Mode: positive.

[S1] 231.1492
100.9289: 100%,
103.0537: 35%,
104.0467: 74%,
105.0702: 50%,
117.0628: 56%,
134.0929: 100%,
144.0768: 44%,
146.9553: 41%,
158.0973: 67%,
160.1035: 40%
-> Best ion formula, uncertain: C14H19N2O+. Some main peaks are unassigned, so the spectrum may be mixed. tR 1752 s.

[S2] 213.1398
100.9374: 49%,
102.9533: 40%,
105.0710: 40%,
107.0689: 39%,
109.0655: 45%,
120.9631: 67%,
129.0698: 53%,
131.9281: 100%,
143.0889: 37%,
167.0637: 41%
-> Small ions: 129.0698 C10H9+. tR 1755 s.

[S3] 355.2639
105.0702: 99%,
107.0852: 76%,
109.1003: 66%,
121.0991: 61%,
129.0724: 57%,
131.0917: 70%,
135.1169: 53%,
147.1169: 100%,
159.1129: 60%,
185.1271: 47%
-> Best ion formula, uncertain: C24H35O2+. A better scan would help confirm this. Some main peaks are unassigned, so the spectrum may be mixed. tR 1758 s.

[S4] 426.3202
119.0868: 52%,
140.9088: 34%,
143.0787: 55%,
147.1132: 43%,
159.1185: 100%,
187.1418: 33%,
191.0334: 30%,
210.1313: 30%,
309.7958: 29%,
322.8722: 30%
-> Best ion formula, uncertain: C24H44NO5+. A better scan would help confirm this. Some main peaks are unassigned, so the spectrum may be mixed. tR 1759 s.

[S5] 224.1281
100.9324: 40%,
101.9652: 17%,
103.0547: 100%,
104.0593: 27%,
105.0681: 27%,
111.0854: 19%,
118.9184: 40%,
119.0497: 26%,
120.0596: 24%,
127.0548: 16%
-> The ion is C12H18NO3+. Some main peaks are unassigned, so the spectrum may be mixed. tR 1761 s.

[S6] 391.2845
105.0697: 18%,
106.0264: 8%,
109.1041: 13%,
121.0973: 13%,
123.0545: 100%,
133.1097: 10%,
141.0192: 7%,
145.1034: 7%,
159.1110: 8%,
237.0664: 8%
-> C24H39O4+; most likely C24H38O4 as [M+H]+. No structure assigned. Some main peaks are unassigned, so the spectrum may be mixed. tR 1764 s.

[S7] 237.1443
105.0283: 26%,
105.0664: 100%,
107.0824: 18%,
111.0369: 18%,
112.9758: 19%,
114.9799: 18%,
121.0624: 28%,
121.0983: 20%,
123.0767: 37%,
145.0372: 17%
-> Small ions: 105.0664 C3H9N2O2+. tR 1766 s.

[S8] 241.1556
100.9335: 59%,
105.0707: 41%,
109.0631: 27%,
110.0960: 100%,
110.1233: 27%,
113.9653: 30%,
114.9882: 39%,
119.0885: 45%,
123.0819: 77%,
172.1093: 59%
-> Best ion formula, uncertain: C12H21N2O3+. A better scan would help confirm this. Some main peaks are unassigned, so the spectrum may be mixed. tR 1768 s.

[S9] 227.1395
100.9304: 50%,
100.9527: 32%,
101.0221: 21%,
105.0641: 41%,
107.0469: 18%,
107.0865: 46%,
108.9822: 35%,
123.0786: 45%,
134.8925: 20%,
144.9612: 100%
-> No confident match or formula. tR 1769 s.

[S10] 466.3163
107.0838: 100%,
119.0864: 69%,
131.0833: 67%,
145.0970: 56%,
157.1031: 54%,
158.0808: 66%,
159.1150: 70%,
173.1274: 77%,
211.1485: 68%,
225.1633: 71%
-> The ion is C26H44NO6+. Some main peaks are unassigned, so the spectrum may be mixed. tR 1770 s.

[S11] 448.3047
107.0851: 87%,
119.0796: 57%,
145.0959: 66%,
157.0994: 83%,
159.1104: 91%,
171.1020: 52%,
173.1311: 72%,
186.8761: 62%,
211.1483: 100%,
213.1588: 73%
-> Best ion formula, uncertain: C26H42NO5+. Some main peaks are unassigned, so the spectrum may be mixed. tR 1772 s.

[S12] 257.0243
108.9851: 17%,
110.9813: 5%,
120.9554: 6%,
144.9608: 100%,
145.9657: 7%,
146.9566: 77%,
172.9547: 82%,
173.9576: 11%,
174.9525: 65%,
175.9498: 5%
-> Reads as inorganic or metal-containing ion. Confidence 0.80. tR 1775 s.

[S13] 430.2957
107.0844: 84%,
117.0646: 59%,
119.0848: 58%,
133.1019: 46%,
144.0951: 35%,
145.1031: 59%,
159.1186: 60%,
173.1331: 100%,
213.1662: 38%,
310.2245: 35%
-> Best ion formula, uncertain: C26H40NO4+. Some main peaks are unassigned, so the spectrum may be mixed. tR 1777 s.

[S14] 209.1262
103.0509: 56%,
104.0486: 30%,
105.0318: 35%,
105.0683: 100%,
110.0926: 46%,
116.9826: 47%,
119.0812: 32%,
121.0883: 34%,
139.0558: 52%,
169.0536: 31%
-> The ion at 105.0683 would be the monomer if this is a proton-bound dimer. Small ions: 119.0812 C4H11N2O2+. tR 1778 s.

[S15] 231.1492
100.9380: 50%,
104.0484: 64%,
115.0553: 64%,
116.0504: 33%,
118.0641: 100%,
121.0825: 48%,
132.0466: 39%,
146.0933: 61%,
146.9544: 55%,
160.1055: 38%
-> No confident match or formula. tR 1779 s.

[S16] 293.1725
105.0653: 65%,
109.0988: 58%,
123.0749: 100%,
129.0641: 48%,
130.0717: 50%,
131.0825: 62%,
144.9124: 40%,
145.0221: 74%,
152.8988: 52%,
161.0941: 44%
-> Small ions: 105.0653 C3H9N2O2+. tR 1782 s.

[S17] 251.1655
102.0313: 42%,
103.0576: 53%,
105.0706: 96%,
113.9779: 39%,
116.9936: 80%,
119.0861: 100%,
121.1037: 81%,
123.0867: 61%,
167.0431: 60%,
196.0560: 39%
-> Small ions: 119.0861 C9H11+. tR 1784 s.

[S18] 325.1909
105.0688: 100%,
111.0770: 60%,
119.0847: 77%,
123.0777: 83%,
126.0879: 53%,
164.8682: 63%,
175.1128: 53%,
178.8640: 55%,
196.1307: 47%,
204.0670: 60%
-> Best ion formula, uncertain: C20H25N2O2+. Some main peaks are unassigned, so the spectrum may be mixed. tR 1785 s.

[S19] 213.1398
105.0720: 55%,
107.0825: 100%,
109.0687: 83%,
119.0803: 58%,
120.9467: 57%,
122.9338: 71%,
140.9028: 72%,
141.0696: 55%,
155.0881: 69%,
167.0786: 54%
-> Small ions: 141.0696 C11H9+. tR 1787 s.

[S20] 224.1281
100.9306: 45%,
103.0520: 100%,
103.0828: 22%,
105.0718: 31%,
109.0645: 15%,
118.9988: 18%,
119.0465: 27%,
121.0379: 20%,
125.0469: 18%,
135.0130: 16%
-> Best ion formula, uncertain: C12H18NO3+. Some main peaks are unassigned, so the spectrum may be mixed. tR 1788 s.

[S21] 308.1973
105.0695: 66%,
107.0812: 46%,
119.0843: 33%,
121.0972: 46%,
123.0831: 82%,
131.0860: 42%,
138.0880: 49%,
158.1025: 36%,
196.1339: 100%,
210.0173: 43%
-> Small ions: 131.0860 C10H11+, 121.0972 C4H13N2O2+, 107.0812 C3H11N2O2+, 105.0695 C8H9+. tR 1790 s.

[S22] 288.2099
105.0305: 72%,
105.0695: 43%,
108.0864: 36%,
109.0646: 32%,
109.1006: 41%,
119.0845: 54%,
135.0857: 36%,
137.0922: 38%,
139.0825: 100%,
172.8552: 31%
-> Small ions: 109.1006 C8H13+. tR 1794 s.

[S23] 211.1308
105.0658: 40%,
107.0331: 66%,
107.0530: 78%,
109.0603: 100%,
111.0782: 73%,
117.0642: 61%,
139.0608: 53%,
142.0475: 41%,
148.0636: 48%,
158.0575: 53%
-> Small ions: 105.0658 C3H9N2O2+. tR 1796 s.

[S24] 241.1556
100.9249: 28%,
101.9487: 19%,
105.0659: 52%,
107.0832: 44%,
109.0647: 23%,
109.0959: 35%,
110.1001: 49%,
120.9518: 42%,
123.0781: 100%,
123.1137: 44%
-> Best ion formula, uncertain: C12H21N2O3+. A better scan would help confirm this. Some main peaks are unassigned, so the spectrum may be mixed. tR 1797 s.

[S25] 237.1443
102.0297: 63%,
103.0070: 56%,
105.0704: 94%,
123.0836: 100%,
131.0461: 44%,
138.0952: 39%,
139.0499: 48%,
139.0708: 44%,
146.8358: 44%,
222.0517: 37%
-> Small ions: 105.0704 C8H9+. tR 1798 s.

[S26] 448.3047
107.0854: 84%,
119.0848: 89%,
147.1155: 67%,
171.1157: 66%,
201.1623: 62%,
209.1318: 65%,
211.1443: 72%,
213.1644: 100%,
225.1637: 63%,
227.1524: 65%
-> Best ion formula, uncertain: C26H42NO5+. tR 1802 s.

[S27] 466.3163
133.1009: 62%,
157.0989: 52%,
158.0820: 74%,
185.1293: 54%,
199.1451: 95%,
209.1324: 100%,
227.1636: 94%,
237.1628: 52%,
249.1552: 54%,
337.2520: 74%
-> The ion is C26H44NO6+. tR 1803 s.

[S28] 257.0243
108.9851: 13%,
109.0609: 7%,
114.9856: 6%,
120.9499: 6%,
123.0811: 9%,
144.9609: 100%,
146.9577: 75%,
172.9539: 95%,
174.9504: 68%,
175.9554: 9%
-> Reads as inorganic or metal-containing ion. Confidence 0.80. tR 1804 s.

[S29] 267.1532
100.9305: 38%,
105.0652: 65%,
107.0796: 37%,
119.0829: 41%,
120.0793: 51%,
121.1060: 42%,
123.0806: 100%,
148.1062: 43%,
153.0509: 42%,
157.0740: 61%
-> No confident match or formula. tR 1805 s.

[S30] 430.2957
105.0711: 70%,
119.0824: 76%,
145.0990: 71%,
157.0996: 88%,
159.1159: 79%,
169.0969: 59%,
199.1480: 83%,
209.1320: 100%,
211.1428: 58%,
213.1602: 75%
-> The ion is C26H40NO4+. Some main peaks are unassigned, so the spectrum may be mixed. tR 1806 s.

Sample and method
MS platform: 6530 QTOF/MS
Run type: blank
Data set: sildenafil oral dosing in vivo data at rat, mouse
